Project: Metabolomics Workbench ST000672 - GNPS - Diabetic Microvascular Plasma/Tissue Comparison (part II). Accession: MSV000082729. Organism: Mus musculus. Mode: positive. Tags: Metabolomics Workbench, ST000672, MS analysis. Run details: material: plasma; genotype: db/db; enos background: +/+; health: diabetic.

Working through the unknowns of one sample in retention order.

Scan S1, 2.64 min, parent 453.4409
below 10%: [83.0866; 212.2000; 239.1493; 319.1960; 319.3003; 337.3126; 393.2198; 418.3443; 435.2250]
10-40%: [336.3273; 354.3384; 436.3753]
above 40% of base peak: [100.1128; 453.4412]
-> Small ions: 100.1128 C6H14N+, 83.0866 C6H11+.

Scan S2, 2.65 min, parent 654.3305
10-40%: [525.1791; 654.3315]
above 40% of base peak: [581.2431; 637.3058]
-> Tentative composition C33H54NO8P2+.
Structure candidates for C33H50O8P2 [M+NH4]+, most likely first: CC(C)(C)c1ccc(OP2(=O)OCC3(CO2)COP(=O)(Oc2ccc(C(C)(C)C)cc2C(C)(C)C)OC3)c(C(C)(C)C)c1 (38%); not listed (62%)
Annotated peaks: 525.1791 C25H35O8P2+; 581.2431 C29H43O8P2+; 637.3058 C33H51O8P2+; 654.3315 C33H54NO8P2+ (precursor)

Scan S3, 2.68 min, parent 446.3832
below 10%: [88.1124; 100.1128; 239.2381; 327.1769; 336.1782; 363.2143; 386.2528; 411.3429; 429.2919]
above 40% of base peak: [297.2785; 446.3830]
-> Ranked ion formulas (unconfirmed): C25H52NO5+ (53% of fragment height). Small ions: 100.1128 C6H14N+, 88.1124 C5H14N+.

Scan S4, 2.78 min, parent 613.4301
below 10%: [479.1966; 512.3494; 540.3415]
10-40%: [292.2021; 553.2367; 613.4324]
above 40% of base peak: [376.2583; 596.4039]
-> Tentative composition C32H62NaO9+. Another ion of the same compound would help confirm this.

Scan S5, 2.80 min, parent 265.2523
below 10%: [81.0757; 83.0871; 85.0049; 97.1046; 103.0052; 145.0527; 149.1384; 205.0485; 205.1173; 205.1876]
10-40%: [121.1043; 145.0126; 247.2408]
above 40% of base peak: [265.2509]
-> Unassigned.

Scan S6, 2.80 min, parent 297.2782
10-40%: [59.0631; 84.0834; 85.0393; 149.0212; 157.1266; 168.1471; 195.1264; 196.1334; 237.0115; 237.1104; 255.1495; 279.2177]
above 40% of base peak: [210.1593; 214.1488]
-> Tentative composition C19H37O2+. A better scan would help confirm this.

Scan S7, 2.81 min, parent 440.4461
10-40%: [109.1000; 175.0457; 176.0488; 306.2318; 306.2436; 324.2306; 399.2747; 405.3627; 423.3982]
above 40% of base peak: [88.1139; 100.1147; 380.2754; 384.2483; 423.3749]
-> Tentative composition C28H58NO2+.

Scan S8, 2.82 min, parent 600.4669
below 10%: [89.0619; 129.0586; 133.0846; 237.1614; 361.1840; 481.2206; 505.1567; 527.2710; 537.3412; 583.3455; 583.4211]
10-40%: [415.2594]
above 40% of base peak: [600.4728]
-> Ion formula C30H66NO10+; adduct and structure open.

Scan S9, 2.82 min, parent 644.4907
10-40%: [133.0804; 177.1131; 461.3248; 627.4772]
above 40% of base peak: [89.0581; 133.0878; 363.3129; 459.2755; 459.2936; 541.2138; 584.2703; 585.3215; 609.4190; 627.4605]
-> Tentative composition C32H70NO11+. A better scan would help confirm this.

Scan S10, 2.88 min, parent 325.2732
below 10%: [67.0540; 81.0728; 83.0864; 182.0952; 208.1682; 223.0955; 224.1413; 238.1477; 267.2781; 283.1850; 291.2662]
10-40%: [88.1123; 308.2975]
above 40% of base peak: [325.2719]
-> Small ions: 88.1123 C5H14N+, 83.0864 C6H11+, 67.0540 C5H7+.

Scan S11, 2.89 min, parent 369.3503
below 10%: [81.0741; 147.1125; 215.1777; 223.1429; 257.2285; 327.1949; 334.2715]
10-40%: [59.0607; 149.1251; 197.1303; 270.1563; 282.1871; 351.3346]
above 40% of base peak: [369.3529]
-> Small ions: 147.1125 C6H15N2O2+, 59.0607 C2H7N2+.

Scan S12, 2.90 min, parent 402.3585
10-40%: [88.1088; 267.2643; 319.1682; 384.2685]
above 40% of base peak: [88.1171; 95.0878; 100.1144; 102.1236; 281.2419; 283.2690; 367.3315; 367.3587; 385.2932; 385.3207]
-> Unassigned.

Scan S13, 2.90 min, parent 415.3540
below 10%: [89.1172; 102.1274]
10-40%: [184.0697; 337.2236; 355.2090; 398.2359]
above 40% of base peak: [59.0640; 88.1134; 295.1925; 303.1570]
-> Ion formula C23H47N2O4+; adduct and structure open. Another ion of the same compound would help confirm this.

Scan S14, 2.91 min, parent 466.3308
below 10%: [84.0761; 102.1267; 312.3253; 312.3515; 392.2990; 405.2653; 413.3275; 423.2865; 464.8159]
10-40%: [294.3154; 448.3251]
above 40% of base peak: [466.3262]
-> Ranked ion formulas (unconfirmed): C30H44NO3+ (66% of fragment height). Top candidate: [M+H]+ of C30H43NO3.

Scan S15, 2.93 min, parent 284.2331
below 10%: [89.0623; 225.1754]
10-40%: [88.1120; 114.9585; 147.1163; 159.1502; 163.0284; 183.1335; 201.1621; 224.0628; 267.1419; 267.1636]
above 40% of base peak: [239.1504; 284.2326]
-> Small ions: 159.1502 C8H19N2O+, 88.1120 C5H14N+.

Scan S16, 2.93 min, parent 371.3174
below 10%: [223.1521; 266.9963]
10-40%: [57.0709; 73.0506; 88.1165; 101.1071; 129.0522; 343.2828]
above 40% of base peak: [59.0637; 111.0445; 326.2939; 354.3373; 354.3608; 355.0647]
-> Tentative composition C22H43O4+. A better scan would help confirm this.

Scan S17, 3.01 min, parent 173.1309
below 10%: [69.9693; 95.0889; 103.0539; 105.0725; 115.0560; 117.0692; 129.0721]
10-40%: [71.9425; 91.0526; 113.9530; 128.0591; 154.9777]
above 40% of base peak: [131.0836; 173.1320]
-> Losses from the precursor: C3H6 to 131.0836. Small ions: 103.0539 C8H7+.

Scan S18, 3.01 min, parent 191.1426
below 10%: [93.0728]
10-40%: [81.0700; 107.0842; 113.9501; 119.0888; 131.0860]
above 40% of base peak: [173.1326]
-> Losses from the precursor: H2O to 173.1326. Small ions: 173.1326 C13H17+, 131.0860 C10H11+, 81.0700 C6H9+.

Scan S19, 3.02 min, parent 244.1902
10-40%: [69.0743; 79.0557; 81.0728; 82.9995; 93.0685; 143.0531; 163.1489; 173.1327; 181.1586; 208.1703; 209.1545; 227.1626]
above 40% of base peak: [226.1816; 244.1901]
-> Ion formula C13H26NO3+; adduct and structure open.

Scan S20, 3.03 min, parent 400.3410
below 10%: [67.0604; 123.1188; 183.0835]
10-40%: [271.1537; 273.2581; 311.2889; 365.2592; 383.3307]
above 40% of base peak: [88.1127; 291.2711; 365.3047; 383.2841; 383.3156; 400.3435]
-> Ion formula C23H46NO4+; adduct and structure open. A better scan would help confirm this.
Annotated peaks: 273.2581 C20H33+; 365.3047 C23H41O3+; 383.3156 C23H43O4+; 400.3435 C23H46NO4+ (precursor)

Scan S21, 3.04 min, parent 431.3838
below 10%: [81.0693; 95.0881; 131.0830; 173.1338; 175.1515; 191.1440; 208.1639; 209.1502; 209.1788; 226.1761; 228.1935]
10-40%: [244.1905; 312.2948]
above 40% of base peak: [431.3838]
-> Small ions: 173.1338 C13H17+.

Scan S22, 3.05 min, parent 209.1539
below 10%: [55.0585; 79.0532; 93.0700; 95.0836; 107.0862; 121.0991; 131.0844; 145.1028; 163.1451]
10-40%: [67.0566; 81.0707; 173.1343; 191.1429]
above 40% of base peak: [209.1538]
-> Ion formula C13H21O2+; adduct and structure open. A better scan would help confirm this.

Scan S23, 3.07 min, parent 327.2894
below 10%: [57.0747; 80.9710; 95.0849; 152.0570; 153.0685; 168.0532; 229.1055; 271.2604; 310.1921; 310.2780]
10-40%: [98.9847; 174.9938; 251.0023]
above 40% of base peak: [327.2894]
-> Tentative composition C20H39O3+. This spectrum alone may not be enough to confirm it.

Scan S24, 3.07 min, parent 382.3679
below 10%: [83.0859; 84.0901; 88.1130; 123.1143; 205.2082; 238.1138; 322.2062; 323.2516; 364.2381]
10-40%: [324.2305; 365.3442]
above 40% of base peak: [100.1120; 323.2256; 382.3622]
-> Likely formula C24H47NO2 ([M+H]+, ion C24H48NO2+).

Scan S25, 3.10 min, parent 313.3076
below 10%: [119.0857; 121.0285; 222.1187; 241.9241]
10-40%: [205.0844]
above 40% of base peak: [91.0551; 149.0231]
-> Tentative composition C20H41O2+.

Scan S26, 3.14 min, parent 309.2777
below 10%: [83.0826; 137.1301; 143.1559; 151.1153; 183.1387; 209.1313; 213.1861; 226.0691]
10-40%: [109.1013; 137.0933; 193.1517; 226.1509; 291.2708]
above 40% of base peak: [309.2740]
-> Tentative composition C20H37O2+.

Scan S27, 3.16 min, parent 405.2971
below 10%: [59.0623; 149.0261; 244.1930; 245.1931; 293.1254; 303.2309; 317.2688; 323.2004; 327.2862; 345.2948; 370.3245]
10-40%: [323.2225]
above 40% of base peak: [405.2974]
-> Tentative composition C23H42NaO4+. Another ion of the same compound would help confirm this.

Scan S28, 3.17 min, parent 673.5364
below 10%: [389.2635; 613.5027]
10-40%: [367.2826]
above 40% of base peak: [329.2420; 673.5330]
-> Ranked ion formulas (unconfirmed): C37H73N2O8+ (90% of fragment height).

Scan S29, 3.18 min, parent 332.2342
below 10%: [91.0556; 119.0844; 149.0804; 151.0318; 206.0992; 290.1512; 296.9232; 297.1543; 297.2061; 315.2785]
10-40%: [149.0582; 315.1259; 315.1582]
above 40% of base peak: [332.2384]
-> No confident match or formula.
